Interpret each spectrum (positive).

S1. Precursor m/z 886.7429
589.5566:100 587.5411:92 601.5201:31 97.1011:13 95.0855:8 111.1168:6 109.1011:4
Small ions: 111.1168 C8H15+, 97.1011 C7H13+, 95.0855 C7H11+. Retention 13.2 min. CE 35.

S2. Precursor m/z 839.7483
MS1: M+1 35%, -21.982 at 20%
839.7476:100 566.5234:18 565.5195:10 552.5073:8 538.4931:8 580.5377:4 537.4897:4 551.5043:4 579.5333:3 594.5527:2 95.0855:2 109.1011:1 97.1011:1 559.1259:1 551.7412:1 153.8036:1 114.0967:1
Composition C53H100NaO5+; not identified further. Another ion of the same compound would help confirm this. Retention 13.2 min. CE 35.

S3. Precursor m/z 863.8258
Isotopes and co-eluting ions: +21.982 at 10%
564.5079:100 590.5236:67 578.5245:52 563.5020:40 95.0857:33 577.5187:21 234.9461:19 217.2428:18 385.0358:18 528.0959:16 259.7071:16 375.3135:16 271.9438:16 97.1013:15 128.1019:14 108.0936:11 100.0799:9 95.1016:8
Best ion formula, uncertain: C55H108NO5+. What was isolated is the M+1 isotope of that ion. Retention 13.2 min. CE 35.

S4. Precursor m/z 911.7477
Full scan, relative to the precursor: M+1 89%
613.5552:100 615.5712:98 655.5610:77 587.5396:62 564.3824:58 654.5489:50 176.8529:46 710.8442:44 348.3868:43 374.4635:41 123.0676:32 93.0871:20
Composition C56H104KO6+; not identified further. Another ion of the same compound would help confirm this. Retention 13.2 min. CE 35.

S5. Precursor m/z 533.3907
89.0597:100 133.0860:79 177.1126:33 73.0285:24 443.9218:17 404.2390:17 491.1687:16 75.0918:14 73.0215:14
Small ions: 89.0597 C4H9O2+, 75.0918 C3H11N2+, 73.0285 C3H5O2+. Retention 13.2 min. CE 35.

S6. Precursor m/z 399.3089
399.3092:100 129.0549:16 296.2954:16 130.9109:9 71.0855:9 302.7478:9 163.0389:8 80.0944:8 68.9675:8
Best ion formula, uncertain: C21H44NaO5+. Another ion of the same compound would help confirm this. Retention 13.3 min. CE 35.

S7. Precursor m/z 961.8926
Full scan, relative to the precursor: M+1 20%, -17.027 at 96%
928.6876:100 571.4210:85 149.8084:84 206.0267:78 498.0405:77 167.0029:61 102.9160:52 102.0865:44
Best ion formula, uncertain: C60H117N2O6+. Another ion of the same compound would help confirm this. Retention 13.3 min. CE 35.

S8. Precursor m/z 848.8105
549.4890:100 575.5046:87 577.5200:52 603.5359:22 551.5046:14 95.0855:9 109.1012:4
Best ion formula, uncertain: C54H106NO5+. Retention 13.3 min. CE 35.
Peak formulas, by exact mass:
  m/z 95.0855 C7H11+
  m/z 109.1012 C8H13+
  m/z 549.4890 C35H65O4+
  m/z 551.5046 C35H67O4+
  m/z 577.5200 C37H69O4+

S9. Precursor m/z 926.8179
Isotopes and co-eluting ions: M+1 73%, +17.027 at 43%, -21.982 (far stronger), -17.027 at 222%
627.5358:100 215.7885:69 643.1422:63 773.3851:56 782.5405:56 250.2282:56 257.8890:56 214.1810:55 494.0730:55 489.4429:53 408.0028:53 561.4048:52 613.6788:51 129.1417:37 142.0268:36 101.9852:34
Composition C57H109NNaO6+; not identified further. Another ion of the same compound would help confirm this. Retention 13.3 min. CE 35.

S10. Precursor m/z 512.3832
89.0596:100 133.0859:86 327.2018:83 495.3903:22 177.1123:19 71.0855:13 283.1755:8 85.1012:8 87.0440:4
Small ions: 89.0596 C4H9O2+, 85.1012 C6H13+, 71.0855 C5H11+. Retention 13.2 min. CE 35.

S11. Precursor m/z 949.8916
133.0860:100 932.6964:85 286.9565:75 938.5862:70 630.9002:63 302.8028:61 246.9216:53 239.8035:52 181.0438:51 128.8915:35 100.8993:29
Composition C59H117N2O6+; not identified further. Another ion of the same compound would help confirm this. Much of the strong signal is not assigned to this ion. The spectrum may be mixed. Retention 13.3 min. CE 35.

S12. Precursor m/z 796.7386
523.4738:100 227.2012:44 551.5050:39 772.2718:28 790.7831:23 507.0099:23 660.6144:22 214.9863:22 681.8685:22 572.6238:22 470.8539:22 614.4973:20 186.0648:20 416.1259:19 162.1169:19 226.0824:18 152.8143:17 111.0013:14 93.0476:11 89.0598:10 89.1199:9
Best ion formula, uncertain: C49H98NO6+. Retention 13.2 min. CE 35.

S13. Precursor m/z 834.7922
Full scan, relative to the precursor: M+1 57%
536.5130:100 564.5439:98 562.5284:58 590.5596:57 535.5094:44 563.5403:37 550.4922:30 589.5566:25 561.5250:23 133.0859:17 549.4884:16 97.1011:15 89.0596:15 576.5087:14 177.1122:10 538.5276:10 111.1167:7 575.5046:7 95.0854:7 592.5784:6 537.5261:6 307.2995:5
Composition C53H104NO5+; not identified further. Retention 13.2 min. CE 35.

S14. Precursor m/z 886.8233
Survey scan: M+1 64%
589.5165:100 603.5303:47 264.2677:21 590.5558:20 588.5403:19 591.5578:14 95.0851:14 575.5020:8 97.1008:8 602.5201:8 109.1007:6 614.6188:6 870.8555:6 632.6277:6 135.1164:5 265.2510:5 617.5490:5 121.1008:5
Best ion formula, uncertain: C57H108NO5+. Retention 13.2 min. CE 35.

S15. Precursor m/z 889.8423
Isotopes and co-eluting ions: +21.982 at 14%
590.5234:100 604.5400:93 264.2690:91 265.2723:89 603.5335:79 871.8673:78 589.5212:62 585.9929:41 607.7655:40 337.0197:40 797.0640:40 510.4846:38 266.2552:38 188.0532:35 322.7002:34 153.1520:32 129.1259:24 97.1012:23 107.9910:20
Best ion formula, uncertain: C57H110NO5+. What was isolated is the M+1 isotope of that ion. Retention 13.2 min. CE 35.

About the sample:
Source: Homo sapiens
Acquired on: Obitrap ID-X Tribrid
Method: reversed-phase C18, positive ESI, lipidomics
Material: tibial bone
Time: 2-10 days (fresh, pre-placement)
Clinical group: deceased body donor
Decomposition stage: Fresh
Project: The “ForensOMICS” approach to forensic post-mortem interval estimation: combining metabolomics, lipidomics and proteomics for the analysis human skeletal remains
